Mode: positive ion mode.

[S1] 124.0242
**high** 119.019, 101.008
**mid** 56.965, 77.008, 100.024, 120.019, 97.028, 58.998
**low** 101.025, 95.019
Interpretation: Reads as magnesium adduct ion (MgC4H6NO2+). Retention 0.2 min.

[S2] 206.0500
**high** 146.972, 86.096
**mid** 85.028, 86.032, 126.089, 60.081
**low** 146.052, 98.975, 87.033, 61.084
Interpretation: Fragments with one fitting formula: 86.096 C5H12N+, 85.028 C4H5O2+, 60.081 C3H10N+. Often a marker: 86.096 (leucine or isoleucine immonium), 85.028 (the acylcarnitine marker); isomers are possible. Retention 0.3 min.

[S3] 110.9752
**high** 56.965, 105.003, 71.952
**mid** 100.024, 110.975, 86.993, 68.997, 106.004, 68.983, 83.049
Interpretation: Reads as calcium adduct ion (CaC3H3O2+). Retention 0.3 min.

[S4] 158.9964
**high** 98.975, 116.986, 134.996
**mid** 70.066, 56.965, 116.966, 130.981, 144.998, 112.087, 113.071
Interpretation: Reads as calcium adduct ion (CaC4H7O4+). Retention 0.3 min.

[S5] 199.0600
**high** 140.047 [C7H8O3+•], 74.097
**mid** 95.049 [C6H7O+ (loss of C3H4O4)], 123.044 [C7H7O2+ (loss of C2H4O3)], 109.127, 155.070 [C8H11O3+ (loss of CO2)], 72.096
Interpretation: Tentatively Syringic acid, COc1cc(C(=O)O)cc(OC)c1O (C9H10O5, [M+H]+). Class: Benzene and substituted derivatives. Retention 0.8 min.
Ranked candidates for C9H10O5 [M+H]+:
- 51% Syringic acid, COc1cc(C(=O)O)cc(OC)c1O
- 5% 3-Hydroxy-4,5-dimethoxybenzoic acid, COc1cc(C(=O)O)cc(O)c1OC
- 44% something else

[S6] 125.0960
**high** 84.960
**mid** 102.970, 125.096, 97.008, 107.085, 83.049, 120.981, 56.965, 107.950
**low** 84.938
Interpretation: Tentative composition C8H13O+. Some main peaks are unassigned, so the spectrum may be mixed. Retention 0.9 min.

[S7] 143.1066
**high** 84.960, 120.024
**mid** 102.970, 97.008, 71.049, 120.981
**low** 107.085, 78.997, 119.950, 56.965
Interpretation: Composition C8H15O2+; not identified further. Some main peaks are unassigned, so the spectrum may be mixed. Retention 0.9 min.

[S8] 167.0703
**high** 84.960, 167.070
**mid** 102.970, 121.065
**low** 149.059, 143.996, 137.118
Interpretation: Tentative composition C9H11O3+. This scan alone may not settle the call. Some main peaks are unassigned, so the spectrum may be mixed. Retention 1.4 min.

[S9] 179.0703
**high** 179.071 [C10H11O3+ precursor], 137.059 [C8H9O2+ (loss of C2H2O)]
**mid** 119.049 [C8H7O+ (loss of C2H4O2)], 134.012, 91.054 [C7H7+ (loss of C3H4O3)]
**low** 58.065, 113.914, 56.965, 108.052, 57.975
Interpretation: Ion C10H11O3+, likely [M+H]+ of C10H10O3; structure open. This scan alone may not settle the call. Retention 2.3 min.
Ranked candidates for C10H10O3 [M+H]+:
- 16% 5,6-dihydroxy-2-methyl-2,3-dihydroinden-1-one, CC1Cc2cc(O)c(O)cc2C1=O
- 4% 3-(3,4-dihydroxyphenyl)-2-methylprop-2-enal, CC(C=O)=Cc1ccc(O)c(O)c1
- 3% 6,7-dihydroxy-3,4-dihydro-2H-naphthalen-1-one, O=C1CCCc2cc(O)c(O)cc21
- 77% something else

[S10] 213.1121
**high** 167.070 [C9H11O3+ (loss of C2H6O)], 163.075 [C10H11O2+ (loss of CH6O2)], 107.049 [C7H7O+ (loss of C4H10O3)]
**mid** 195.103
Interpretation: Tentatively 4-(3-hydroxypropyl)-2,6-dimethoxyphenol, COc1cc(CCCO)cc(OC)c1O (C11H16O4, [M+H]+). Class: Phenols. Retention 2.5 min.
Ranked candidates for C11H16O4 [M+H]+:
- 58% 4-(3-hydroxypropyl)-2,6-dimethoxyphenol, COc1cc(CCCO)cc(OC)c1O
- 42% something else

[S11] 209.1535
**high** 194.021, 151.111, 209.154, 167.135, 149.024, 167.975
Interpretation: Composition C13H21O2+; not identified further. This scan alone may not settle the call. Retention 2.6 min.

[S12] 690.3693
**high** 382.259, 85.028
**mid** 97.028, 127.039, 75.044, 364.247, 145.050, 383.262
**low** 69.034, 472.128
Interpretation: Formula candidates: C33H56NO14+, score 0.82. The first would be C33H52O14 as [M+NH4]+. If C33H56NO14+: fragment formulas: 382.259 C21H36NO5+, 364.247 C21H34NO4+, 145.050 C6H9O4+, 127.039 C6H7O3+, 97.028 C5H5O2+, 85.028 C4H5O2+, 75.044 C3H7O2+, 69.034 C4H5O+. Retention 2.7 min.

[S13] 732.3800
**high** 85.028 [C4H5O2+], 424.269 [C23H38NO6+], 127.039 [C6H7O3+]
**mid** 129.055 [C6H9O3+], 171.066 [C8H11O4+], 97.028 [C5H5O2+], 111.044 [C6H7O2+], 75.044 [C3H7O2+], 69.034 [C4H5O+], 189.075 [C8H13O5+]
Interpretation: Tentative composition C35H58NO15+. Retention 2.8 min.

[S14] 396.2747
**high** 396.275 [C22H38NO5+ precursor], 378.263 [C22H36NO4+ (loss of H2O)]
**mid** 318.242 [C20H32NO2+ (loss of C2H6O3)], 130.086 [C6H12NO2+], 283.702, 258.310, 115.001, 58.066 [C3H8N+]
Interpretation: Ion C22H38NO5+, likely [M+H]+ of C22H37NO5; structure open. Retention 3.1 min.
Ranked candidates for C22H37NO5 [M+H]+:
- 10% Prostaglandin H2-ethanolamine, CCCCCC(O)C=CC1C2CC(OO2)C1CC=CCCCC(=O)NCCO
- 7% Prostaglandin E2 Ethanolamide, CCCCCC(O)C=CC1C(O)CC(=O)C1CC=CCCCC(=O)NCCO
- 4% CCCCCC(O)C=CC1C(O)CC2OC(CCCCC(=O)NCCO)=CC21 (in silico)
- 79% something else

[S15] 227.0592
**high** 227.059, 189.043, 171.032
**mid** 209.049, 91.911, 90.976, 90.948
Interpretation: Likely metal adduct ion. This scan alone may not settle the call. Retention 3.3 min.

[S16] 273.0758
**high** 273.075 [C15H13O5+ precursor], 153.018 [C7H5O4+ (loss of C8H8O)], 147.044 [C9H7O2+ (loss of C6H6O3)]
**mid** 254.055, 51.001, 163.863
**low** 55.038, 112.859
Interpretation: [M+H]+ of C15H12O5; a weak lead is naringenin, O=C1CC(c2ccc(O)cc2)Oc2cc(O)cc(O)c21 or something close to it. Retention 4.1 min.
Ranked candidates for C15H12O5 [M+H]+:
- 30% Naringenin chalcone, O=C(C=Cc1ccc(O)cc1)c1c(O)cc(O)cc1O
- 5% naringenin, O=C1CC(c2ccc(O)cc2)Oc2cc(O)cc(O)c21
- 65% something else

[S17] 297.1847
**high** 297.184 [C20H25O2+ precursor], 145.101 [C11H13+ (loss of C9H12O2)]
**mid** 232.929, 251.180 [C19H23+ (loss of CH2O2)], 195.116 [C15H15+ (loss of C5H10O2)], 250.938, 236.156 [C18H20+•], 209.132 [C16H17+ (loss of C4H8O2)], 282.162 [C19H22O2+•], 157.101 [C12H13+ (loss of C8H12O2)]
Interpretation: Tentative composition C20H25O2+. Retention 4.5 min.
Ranked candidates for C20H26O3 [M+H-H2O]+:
- 6% Aquilarabietic acid H, C=C(C)c1ccc2c(c1)C(O)CC1C(C)(C(=O)O)CCCC21C
- 4% CC1=C(C(=O)O)CCC2(C)c3ccc(C(C)(C)O)cc3CCC12
- 90% something else

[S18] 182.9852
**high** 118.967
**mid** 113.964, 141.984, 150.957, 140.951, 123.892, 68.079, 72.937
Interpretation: Likely inorganic or metal-containing ion. Retention 5.2 min.

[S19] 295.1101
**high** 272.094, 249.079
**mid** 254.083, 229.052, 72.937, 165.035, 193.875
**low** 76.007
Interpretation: Reads as iron adduct ion (FeC13H23N2O2+). Retention 5.4 min.

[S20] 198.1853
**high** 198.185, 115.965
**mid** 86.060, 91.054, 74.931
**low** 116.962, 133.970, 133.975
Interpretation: Composition C12H24NO+; not identified further. Retention 5.5 min.

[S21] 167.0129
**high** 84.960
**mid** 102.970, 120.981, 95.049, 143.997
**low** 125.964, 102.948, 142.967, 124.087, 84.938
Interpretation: Likely inorganic or metal-containing ion. Retention 5.6 min.

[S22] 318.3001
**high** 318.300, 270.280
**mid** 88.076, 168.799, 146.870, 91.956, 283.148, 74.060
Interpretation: Ion C18H40NO3+, likely [M+H]+ of C18H39NO3; structure open. Retention 5.7 min.

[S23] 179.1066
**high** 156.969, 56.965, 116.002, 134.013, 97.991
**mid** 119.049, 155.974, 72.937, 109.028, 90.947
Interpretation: Tentative composition C11H15O2+. This spectrum alone may not be enough to confirm it. Some main peaks are unassigned, so the spectrum may be mixed. Retention 6.0 min.

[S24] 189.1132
**high** 189.114 [C10H13N4+ precursor], 148.087 [C8H10N3+ (loss of C2H3N)], 107.060 [C6H7N2+ (loss of C4H6N2)]
**mid** 138.993, 172.087 [C10H10N3+ (loss of NH3)], 148.977, 66.034 [C4H4N+ (loss of C6H9N3)]
**low** 149.071, 173.082 [C9H9N4+ (loss of CH4)], 149.082
Interpretation: Composition C10H13N4+; not identified further. This scan alone may not settle the call. Retention 11.8 min.

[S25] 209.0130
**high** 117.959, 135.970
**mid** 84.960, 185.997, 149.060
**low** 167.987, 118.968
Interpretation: Likely inorganic or metal-containing ion. Retention 11.9 min.

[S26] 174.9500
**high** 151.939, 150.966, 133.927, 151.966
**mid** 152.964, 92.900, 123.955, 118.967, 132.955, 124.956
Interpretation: Likely inorganic or metal-containing ion. Retention 12.0 min.

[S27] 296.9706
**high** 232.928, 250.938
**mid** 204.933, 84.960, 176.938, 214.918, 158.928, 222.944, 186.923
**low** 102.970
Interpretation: Likely inorganic or metal-containing ion. Retention 12.0 min.

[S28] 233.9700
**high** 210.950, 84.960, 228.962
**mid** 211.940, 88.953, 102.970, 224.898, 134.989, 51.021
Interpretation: Likely inorganic or metal-containing ion. Retention 12.0 min.

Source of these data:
Organism or sample type: Mus musculus
Acquired on: Q Exactive
Time: day -1
Social defeat: SHC
Setting: normal light:dark cycle
Material: feces
Method: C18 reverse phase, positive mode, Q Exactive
Treatment: vehicle (borate-buffered saline)
Strain: C57BL/6N
Latitude and longitude as deposited: 40.10 N, 107.25 W
Title: ONR Primary - Stool
Repository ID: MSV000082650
